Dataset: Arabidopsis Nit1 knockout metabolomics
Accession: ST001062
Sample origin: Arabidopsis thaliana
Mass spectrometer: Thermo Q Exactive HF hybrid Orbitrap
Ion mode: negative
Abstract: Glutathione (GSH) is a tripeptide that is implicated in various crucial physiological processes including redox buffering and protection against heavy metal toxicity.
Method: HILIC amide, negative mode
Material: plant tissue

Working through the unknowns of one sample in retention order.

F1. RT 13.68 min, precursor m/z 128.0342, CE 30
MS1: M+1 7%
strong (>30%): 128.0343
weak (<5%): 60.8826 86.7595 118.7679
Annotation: Tentative composition C5H6NO3-. A better scan would help confirm this.

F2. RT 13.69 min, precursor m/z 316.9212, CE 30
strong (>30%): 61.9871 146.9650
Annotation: Probably not a sample metabolite as such: salt cluster ion, N4O12Na3-. Confidence 0.92.

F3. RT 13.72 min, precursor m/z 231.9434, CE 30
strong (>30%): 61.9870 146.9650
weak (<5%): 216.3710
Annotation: Likely inorganic or metal-containing ion. Confidence 0.80.
